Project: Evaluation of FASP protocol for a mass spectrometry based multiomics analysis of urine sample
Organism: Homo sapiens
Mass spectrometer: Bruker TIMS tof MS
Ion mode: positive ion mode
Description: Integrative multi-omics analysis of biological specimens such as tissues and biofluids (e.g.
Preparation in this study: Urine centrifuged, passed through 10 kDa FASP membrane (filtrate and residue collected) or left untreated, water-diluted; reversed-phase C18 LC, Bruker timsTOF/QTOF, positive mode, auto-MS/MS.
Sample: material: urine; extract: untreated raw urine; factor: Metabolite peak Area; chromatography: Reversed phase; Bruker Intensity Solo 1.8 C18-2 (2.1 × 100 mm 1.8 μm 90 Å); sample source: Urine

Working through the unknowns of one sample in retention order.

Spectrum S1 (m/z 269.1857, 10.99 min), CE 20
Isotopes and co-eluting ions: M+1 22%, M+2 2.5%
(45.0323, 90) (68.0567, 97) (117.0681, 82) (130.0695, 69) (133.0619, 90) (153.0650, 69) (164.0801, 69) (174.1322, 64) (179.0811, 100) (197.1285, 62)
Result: Ion formula probably C19H25O+. This scan alone may not settle the call. Some main peaks are unassigned, so the spectrum may be mixed.

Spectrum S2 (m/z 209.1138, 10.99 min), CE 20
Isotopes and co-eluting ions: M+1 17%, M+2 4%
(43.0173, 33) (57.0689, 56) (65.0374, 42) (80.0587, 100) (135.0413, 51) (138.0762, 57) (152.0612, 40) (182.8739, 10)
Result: Ion formula probably C12H17O3+. This scan alone may not settle the call. Some main peaks are unassigned, so the spectrum may be mixed.

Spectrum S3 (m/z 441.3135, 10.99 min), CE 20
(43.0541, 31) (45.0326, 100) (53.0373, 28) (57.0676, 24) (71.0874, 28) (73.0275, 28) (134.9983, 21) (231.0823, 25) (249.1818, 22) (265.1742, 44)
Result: Low-mass fragments fit 73.0275 C3H5O2+, 45.0326 C2H5O+, 43.0541 C3H7+. Formula: undetermined. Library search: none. The spectrum may be mixed.

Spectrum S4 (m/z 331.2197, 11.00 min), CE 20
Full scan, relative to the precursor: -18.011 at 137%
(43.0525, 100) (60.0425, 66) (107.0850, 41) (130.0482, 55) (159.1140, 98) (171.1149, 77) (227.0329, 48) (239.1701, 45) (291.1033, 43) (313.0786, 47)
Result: Ion formula probably C16H31N2O5+. This ion alone may not settle the call.

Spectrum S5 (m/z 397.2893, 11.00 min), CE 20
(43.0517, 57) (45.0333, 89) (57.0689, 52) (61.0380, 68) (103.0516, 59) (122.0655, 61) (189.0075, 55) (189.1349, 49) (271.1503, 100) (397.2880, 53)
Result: Low-mass fragments fit 57.0689 C4H9+, 45.0333 C2H5O+. Formula: undetermined. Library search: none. The spectrum may be mixed.

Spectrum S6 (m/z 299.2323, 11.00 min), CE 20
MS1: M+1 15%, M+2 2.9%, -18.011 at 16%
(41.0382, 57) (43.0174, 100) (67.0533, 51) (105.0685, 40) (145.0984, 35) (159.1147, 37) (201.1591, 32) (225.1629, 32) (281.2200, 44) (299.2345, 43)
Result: Composition C21H31O+; not identified further. This scan alone may not settle the call. (p = 0.91).
Peak assignments: m/z 41.0382 C3H5+; m/z 43.0174 C2H3O+; m/z 67.0533 C5H7+; m/z 105.0685 C8H9+ loss of C13H22O; m/z 159.1147 C12H15+ loss of C9H16O; m/z 225.1629 C17H21+ loss of C4H10O; m/z 299.2345 precursor
Ranked candidates for C21H30O [M+H]+: C#CC1CCC2C3CC=C4CC(O)CCC4(C)C3CCC12C 0.04; C=CC1=CCC2C3CCC4CC(=O)CCC4(C)C3CC(C)C12 0.03; C=CC1=CCC2C3CCC4CC(=O)CCC4(C)C3CCC12C 0.03; not listed 0.90

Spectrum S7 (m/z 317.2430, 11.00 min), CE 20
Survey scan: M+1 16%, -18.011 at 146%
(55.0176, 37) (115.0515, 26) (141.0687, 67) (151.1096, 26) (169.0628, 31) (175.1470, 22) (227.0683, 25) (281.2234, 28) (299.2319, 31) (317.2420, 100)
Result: Composition C21H33O2+; not identified further. This scan alone may not settle the call. (p = 0.97).
Peak assignments: m/z 55.0176 C3H3O+; m/z 141.0687 C11H9+ loss of C10H24O2; m/z 151.1096 C10H15O+ loss of C11H18O; m/z 175.1470 C13H19+ loss of C8H14O2; m/z 281.2234 C21H29+ loss of 2 H2O; m/z 299.2319 C21H31O+ loss of H2O
Ranked candidates for C21H32O2 [M+H]+: 5beta-pregnan-3,20-dione, CC(=O)C1CCC2C3CCC4CC(=O)CCC4(C)C3CCC12C 0.21; pregnenolone, CC(=O)C1CCC2C3CC=C4CC(O)CCC4(C)C3CCC12C 0.04; Cyclopregnol, CC(=O)C1CCC2C3CC(O)C45CC4CCC5(C)C3CCC12C 0.04; CC(=O)C1CCC2C3CCC4CCC(=O)CC4(C)C3CCC12C 0.03; not listed 0.68

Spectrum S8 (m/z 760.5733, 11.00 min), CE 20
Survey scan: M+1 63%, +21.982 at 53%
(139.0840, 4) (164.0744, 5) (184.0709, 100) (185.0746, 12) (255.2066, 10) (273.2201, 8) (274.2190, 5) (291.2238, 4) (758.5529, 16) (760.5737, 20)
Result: Tentatively the lipid PC 34:1 (C42H82NO8P, [M+H]+). This scan alone may not settle the call. (p = 0.68).
Peak assignments: m/z 184.0709 C5H15NO4P+; m/z 255.2066 C19H27+; m/z 273.2201 C19H29O+; m/z 760.5737 precursor

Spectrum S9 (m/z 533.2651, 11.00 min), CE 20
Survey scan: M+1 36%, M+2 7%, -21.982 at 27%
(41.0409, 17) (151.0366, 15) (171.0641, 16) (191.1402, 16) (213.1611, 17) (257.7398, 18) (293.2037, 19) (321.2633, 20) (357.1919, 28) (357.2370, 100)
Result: Ion formula probably C27H42NaO9+. This scan alone may not settle the call. (p = 0.80).
Peak assignments: m/z 171.0641 C8H11O4+; m/z 293.2037 C16H30NaO3+; m/z 321.2633 C17H37O5+; m/z 357.1919 C18H29O7+ loss of C9H13NaO2; m/z 357.2370 C21H34NaO3+ loss of C6H8O6

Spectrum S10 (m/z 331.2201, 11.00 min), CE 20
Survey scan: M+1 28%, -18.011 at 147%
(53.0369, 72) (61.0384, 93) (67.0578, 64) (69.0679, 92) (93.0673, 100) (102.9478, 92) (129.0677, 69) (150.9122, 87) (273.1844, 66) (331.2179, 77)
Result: Ion formula probably C16H31N2O5+. This ion alone may not settle the call.

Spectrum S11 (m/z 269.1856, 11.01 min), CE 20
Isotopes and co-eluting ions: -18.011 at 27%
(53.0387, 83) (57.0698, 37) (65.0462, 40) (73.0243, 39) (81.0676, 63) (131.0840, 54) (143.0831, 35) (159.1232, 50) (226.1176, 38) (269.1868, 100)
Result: Ion formula probably C19H25O+. This scan alone may not settle the call. (p = 0.78).
Peak assignments: m/z 53.0387 C4H5+; m/z 57.0698 C4H9+; m/z 81.0676 C6H9+ loss of C13H16O; m/z 131.0840 C10H11+ loss of C9H14O; m/z 143.0831 C11H11+ loss of C8H14O; m/z 269.1868 precursor

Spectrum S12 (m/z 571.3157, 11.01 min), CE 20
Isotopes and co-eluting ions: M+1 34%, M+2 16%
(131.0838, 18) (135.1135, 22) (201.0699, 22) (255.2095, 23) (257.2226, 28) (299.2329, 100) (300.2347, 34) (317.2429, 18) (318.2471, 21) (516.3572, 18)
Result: Formula: undetermined. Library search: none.

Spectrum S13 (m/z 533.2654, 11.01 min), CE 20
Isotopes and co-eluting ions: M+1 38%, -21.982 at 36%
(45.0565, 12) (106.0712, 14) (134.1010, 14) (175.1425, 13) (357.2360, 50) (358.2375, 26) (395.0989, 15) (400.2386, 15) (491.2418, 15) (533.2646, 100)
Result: Ion formula probably C27H42NaO9+. This scan alone may not settle the call. (p = 0.80).
Peak assignments: m/z 357.2360 C21H34NaO3+ loss of C6H8O6; m/z 533.2646 precursor

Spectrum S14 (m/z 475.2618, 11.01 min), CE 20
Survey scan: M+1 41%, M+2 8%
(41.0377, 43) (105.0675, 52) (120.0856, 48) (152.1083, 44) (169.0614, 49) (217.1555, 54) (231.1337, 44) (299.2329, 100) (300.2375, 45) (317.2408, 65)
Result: Ion formula probably C27H39O7+. This scan alone may not settle the call.

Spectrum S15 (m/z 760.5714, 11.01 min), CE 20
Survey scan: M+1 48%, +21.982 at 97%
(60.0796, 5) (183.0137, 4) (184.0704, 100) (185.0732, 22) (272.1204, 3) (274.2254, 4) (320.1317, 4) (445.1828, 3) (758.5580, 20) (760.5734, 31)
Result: Tentatively the lipid PC 34:1 (C42H82NO8P, [M+H]+). This scan alone may not settle the call. (p = 0.68).
Peak assignments: m/z 60.0796 C3H10N+; m/z 184.0704 C5H15NO4P+; m/z 760.5734 precursor

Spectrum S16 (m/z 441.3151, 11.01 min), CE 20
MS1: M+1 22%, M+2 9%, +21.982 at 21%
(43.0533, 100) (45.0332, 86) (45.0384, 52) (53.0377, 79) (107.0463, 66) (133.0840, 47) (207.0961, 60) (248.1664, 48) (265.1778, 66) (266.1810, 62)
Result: Low-mass fragments fit 45.0332 C2H5O+, 43.0533 C3H7+. Formula: undetermined. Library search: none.

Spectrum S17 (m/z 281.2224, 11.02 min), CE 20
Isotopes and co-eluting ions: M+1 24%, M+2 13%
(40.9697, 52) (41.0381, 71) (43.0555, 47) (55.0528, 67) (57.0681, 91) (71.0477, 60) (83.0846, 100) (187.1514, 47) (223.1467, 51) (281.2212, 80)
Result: Low-mass fragments fit 83.0846 C6H11+, 57.0681 C4H9+, 55.0528 C4H7+, 43.0555 C3H7+, 41.0381 C3H5+. Formula candidates: C21H29+ (score 0.23, explains 48%); C16H29N2O2+ (score 0.13, explains 66%). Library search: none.

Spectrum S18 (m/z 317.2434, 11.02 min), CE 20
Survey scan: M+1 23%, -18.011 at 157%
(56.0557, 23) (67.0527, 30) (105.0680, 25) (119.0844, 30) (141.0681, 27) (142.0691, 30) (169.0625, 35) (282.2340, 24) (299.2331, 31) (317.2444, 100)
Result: Composition C21H33O2+; not identified further. This scan alone may not settle the call.

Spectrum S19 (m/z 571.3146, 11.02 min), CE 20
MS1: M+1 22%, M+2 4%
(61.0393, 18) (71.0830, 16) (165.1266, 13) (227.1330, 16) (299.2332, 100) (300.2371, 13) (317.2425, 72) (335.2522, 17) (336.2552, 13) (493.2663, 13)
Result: Neutral losses: C6H6 to 493.2663. Formula: undetermined. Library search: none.

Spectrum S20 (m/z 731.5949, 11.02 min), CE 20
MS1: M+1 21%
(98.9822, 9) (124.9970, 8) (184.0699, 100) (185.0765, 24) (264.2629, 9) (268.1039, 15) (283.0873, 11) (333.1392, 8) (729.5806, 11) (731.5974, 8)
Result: Ion formula probably C41H84N2O6P+.

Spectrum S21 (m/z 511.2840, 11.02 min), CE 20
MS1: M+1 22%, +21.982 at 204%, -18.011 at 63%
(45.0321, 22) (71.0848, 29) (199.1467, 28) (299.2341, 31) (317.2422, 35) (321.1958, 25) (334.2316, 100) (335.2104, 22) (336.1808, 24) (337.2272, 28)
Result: Low-mass fragments fit 71.0848 C5H11+, 45.0321 C2H5O+. Formula: undetermined. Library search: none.

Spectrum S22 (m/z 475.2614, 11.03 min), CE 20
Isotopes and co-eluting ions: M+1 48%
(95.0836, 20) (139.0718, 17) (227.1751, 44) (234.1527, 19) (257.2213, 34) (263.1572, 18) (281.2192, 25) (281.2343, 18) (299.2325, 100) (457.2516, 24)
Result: Ion formula probably C27H39O7+. This scan alone may not settle the call. Some main peaks are unassigned, so the spectrum may be mixed.

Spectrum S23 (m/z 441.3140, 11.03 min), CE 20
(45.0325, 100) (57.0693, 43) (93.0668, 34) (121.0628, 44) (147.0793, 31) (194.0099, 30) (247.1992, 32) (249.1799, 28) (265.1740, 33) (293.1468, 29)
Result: Low-mass fragments fit 57.0693 C4H9+, 45.0325 C2H5O+. Formula: undetermined. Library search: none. The spectrum may be mixed.

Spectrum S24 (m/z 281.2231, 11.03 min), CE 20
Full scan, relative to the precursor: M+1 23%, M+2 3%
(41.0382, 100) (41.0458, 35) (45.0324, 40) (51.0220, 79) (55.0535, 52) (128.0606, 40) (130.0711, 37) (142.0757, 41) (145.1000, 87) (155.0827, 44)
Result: Low-mass fragments fit 55.0535 C4H7+, 45.0324 C2H5O+, 41.0382 C3H5+. Formula: undetermined. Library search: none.

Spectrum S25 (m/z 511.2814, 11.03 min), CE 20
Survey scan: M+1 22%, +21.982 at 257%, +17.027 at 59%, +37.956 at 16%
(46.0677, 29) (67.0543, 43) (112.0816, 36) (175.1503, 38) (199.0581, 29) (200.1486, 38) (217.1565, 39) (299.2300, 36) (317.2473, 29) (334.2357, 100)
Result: Formula candidates: C26H43N2O6S+ (score 0.10, explains 86%). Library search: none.

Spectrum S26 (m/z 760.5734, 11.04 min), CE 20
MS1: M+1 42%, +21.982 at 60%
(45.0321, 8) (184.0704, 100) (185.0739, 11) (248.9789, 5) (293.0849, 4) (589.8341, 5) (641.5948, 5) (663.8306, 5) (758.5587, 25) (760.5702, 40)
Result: C42H83NO8P+; most likely C42H82NO8P as [M+H]+. No structure assigned. This scan alone may not settle the call. (p = 0.84).
Peak assignments: m/z 45.0321 C2H5O+; m/z 184.0704 C5H15NO4P+; m/z 641.5948 C40H82O3P+ loss of C2HNO5

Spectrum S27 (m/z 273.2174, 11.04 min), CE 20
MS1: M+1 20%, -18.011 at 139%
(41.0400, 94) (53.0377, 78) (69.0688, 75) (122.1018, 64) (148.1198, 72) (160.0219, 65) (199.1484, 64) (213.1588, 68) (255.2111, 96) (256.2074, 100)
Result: Ion formula probably C19H29O+. This scan alone may not settle the call. Some main peaks are unassigned, so the spectrum may be mixed.

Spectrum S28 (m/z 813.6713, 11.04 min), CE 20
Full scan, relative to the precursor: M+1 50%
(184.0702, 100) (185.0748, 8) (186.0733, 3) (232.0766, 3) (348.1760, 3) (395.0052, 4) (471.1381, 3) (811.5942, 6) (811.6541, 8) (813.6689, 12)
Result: Composition C47H94N2O6P+; not identified further.

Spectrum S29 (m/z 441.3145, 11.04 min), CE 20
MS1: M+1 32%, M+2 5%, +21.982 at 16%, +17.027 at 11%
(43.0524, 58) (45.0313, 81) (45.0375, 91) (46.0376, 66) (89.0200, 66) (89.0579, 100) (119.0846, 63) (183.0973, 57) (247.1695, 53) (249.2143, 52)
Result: Low-mass fragments fit 89.0579 C4H9O2+, 43.0524 C3H7+. Commonly read as 89.0579 (polyethylene glycol unit), though other structures fit. Formula: undetermined. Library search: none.

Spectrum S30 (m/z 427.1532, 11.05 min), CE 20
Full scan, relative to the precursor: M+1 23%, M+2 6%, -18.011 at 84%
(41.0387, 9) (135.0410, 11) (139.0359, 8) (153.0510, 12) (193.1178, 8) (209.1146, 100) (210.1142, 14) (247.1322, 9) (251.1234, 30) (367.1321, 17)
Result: Ion formula probably C20H27O10+. This scan alone may not settle the call. (p = 0.85).
Peak assignments: m/z 41.0387 C3H5+; m/z 209.1146 C12H17O3+; m/z 247.1322 C15H19O3+ loss of C5H8O7
